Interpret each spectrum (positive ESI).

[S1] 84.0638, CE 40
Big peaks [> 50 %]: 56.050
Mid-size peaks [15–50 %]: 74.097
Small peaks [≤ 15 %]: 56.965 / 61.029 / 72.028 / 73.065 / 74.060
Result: Ion C4H7N2+, likely [M+H]+ of C4H6N2; structure open. The selected precursor is its M+1 isotope peak. (p = 0.71) The spectrum may be mixed. tR 8.0 min.

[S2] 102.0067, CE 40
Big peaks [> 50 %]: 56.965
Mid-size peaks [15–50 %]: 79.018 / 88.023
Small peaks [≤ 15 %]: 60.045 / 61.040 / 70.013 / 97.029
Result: No annotation. The spectrum may be mixed. tR 8.0 min.

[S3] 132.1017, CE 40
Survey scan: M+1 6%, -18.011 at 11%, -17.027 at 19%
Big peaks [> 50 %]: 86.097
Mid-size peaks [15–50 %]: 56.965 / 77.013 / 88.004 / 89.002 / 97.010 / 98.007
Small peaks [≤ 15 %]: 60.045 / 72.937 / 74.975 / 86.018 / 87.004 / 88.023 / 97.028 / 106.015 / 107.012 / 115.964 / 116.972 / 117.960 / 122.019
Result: Ion C6H14NO2+, likely [M+H]+ of C6H13NO2; structure open. Much of the strong signal is not assigned to this ion. tR 8.2 min.

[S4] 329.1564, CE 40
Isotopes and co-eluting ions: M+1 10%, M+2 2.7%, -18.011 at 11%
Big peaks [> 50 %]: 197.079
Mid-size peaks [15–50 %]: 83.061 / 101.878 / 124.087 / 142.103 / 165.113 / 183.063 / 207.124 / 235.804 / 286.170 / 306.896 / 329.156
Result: No confident match or formula. tR 8.1 min.

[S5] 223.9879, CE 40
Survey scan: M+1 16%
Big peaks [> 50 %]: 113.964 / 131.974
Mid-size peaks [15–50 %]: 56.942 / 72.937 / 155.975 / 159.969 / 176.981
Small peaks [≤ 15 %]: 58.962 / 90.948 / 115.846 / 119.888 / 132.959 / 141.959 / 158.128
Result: Reads as inorganic or metal-containing ion. (p = 0.80). tR 8.1 min.

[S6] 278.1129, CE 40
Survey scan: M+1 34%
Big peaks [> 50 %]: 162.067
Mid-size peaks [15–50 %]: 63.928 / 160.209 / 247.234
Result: Ion formula probably C13H16N3O4+. (p = 0.59). tR 8.2 min.
Annotated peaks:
- 162.067 = C8H8N3O+

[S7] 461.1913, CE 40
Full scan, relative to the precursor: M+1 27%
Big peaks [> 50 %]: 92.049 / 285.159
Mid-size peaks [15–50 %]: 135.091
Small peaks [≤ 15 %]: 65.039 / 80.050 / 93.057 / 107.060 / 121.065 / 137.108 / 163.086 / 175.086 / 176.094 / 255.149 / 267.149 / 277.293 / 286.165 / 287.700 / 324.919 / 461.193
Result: Precursor loses C6H8O6 to 285.159. Candidate ion formulas, none certain: C23H29N2O8+ (87% of fragment height). If right, neutral C23H28N2O8, [M+H]+. Under C23H29N2O8+: fragment formulas: 285.159 C17H21N2O2+, 267.149 C17H19N2O+, 255.149 C16H19N2O+, 175.086 C10H11N2O+, 137.108 C8H13N2+, 135.091 C8H11N2+, 107.060 C6H7N2+, 92.049 C6H6N+, 80.050 C5H6N+, 65.039 C5H5+. tR 8.0 min.

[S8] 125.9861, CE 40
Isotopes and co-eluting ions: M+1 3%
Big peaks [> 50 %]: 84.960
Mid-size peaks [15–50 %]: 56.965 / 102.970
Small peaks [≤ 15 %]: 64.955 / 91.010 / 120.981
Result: Probably not a sample metabolite as such: calcium adduct ion, CaC3H4NO2+. (p = 0.65). tR 8.1 min.

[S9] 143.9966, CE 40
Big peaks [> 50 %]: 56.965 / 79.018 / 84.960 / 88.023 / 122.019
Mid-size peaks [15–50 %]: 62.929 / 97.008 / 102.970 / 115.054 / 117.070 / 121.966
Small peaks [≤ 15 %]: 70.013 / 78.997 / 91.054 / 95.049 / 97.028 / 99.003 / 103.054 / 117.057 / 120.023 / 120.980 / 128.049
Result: No confident match or formula. The spectrum may be mixed. tR 8.1 min.

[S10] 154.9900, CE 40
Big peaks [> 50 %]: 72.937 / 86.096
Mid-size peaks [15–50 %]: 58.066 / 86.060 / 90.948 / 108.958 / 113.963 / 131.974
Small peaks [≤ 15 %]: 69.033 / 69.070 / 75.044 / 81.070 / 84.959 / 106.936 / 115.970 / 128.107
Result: Probably not a sample metabolite as such: iron adduct ion, FeC4H7N2O+. (p = 0.91) The spectrum may be mixed. tR 8.0 min.

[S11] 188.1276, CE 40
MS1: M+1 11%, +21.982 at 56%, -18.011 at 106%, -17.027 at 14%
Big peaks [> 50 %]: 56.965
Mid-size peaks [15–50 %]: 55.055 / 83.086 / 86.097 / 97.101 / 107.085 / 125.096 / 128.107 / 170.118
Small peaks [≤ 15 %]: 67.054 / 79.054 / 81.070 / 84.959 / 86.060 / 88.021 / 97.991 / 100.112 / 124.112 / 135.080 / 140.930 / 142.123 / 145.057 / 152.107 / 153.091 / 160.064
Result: The ion is C9H18NO3+. (p = 0.96). tR 8.2 min.
Structure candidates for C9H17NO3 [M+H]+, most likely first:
- 0.18 9-amino-9-oxononanoic acid, NC(=O)CCCCCCCC(=O)O
- 0.05 8-amino-7-oxononanoic acid, CC(N)C(=O)CCCCCC(=O)O
- 0.77 other
Annotated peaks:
- 55.055 = C4H7+
- 67.054 = C5H7+
- 79.054 = C6H7+
- 81.070 = C6H9+
- 83.086 = C6H11+
- 86.060 = C4H8NO+
- 86.097 = C5H12N+
- 97.101 = C7H13+ loss of C2H5NO3
- 100.112 = C6H14N+ loss of C3H4O3
- 107.085 = C8H11+ loss of CH7NO3
- 124.112 = C8H14N+ loss of CH2O2 + H2O
- 125.096 = C8H13O+ loss of CH5NO2
- 128.107 = C7H14NO+ loss of C2H4O2
- 135.080 = C9H11O+ loss of 2 H2O + NH3
- 142.123 = C8H16NO+ loss of CH2O2
- 152.107 = C9H14NO+ loss of 2 H2O
- 153.091 = C9H13O2+ loss of H2O + NH3
- 170.118 = C9H16NO2+ loss of H2O

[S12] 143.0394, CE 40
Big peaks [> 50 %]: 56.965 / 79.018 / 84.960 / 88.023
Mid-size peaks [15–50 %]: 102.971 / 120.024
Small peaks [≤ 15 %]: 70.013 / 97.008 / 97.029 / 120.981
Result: No confident match or formula. tR 8.0 min.

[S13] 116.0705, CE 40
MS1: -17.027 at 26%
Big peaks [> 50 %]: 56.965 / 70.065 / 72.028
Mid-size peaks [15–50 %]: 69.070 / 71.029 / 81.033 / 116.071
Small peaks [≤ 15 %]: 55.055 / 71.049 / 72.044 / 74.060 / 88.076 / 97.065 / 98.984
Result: [M+H]+ of C5H9NO2; probably Proline, O=C(O)C1CCCN1 or a near isomer. Class: Carboxylic acids and derivatives. (p = 0.73). tR 8.0 min.
Structure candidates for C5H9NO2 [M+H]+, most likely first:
- 0.42 Proline, O=C(O)C1CCCN1
- 0.58 other
Annotated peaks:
- 55.055 = C4H7+ loss of CH3NO2
- 70.065 = C4H8N+ loss of CH2O2
- 71.049 = C4H7O+ loss of CH3NO
- 72.044 = C3H6NO+ loss of C2H4O
- 74.060 = C3H8NO+ loss of C2H2O
- 81.033 = C5H5O+ loss of H2O + NH3
- 88.076 = C4H10NO+ loss of CO
- 116.071 = C5H10NO2+ (precursor)

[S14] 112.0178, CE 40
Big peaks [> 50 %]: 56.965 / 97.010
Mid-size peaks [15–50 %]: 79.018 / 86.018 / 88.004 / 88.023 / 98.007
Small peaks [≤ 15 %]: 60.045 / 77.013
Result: Not annotated. The spectrum may be mixed. tR 8.1 min.

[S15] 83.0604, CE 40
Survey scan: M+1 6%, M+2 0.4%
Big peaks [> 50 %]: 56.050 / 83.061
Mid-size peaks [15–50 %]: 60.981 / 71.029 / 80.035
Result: Ion C4H7N2+, likely [M+H]+ of C4H6N2; structure open. (p = 0.77). tR 8.1 min.
Structure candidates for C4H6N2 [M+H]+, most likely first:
- 0.41 Fomepizole, Cc1cn[nH]c1
- 0.07 1-Methylimidazole, Cn1ccnc1
- 0.05 4-methylimidazole, Cc1cnc[nH]1
- 0.47 other
Annotated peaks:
- 56.050 = C3H6N+ loss of HCN
- 83.061 = C4H7N2+ (precursor)

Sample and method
Organism or sample type: Canis lupus familiaris
Acquired on: Thermo Q Exactive Orbitrap
Material: serum
Sample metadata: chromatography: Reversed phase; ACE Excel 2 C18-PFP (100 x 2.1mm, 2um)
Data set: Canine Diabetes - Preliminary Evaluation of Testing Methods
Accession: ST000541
